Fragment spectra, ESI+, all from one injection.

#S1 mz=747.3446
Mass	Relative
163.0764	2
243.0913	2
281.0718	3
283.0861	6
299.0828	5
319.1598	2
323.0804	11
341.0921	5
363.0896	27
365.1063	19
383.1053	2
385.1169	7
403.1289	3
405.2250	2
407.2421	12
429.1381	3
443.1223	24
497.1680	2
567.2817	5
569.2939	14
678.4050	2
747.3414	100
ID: Mass differences fit C6H12O6 to 567.2817. Eluted at 3.7 min.

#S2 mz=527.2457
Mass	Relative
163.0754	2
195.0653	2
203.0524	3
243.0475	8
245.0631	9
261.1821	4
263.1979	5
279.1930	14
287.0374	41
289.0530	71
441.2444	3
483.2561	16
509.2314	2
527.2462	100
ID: C24H40NaO11+; most likely C24H40O11 as [M+Na]+. No structure assigned. Confidence 0.89. Eluted at 3.7 min.
Assigned peaks: 527.2462: C24H40NaO11+ precursor; 483.2561: C23H40NaO9+ (CO2 lost); 289.0530: C9H14NaO9+; 287.0374: C9H12NaO9+; 279.1930: C15H28NaO3+; 263.1979: C15H28NaO2+; 245.0631: C8H14NaO7+; 243.0475: C8H12NaO7+

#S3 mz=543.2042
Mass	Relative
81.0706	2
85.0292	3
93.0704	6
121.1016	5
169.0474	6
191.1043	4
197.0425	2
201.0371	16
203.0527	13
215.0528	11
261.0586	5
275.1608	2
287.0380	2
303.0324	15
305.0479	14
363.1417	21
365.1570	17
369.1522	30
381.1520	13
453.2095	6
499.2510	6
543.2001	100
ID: Mass differences fit C6H10O5 to 381.1520, C6H12O6 to 363.1417. By mass alone: 121.1016 C9H13+, 93.0704 C7H9+, 85.0292 C4H5O2+, 81.0706 C6H9+. Candidate ion formulas, none certain: C23H36NaO13+ 0.24. Eluted at 3.7 min.

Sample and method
Source: Stachytarpheta cayennensis
Mass spectrometer: Q Exactive
Preparation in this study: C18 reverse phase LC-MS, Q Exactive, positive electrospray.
Extract: methanol-water (4:1)
Latitude and longitude as deposited: 21.64 N, 158.06 W
Material: plant
Method: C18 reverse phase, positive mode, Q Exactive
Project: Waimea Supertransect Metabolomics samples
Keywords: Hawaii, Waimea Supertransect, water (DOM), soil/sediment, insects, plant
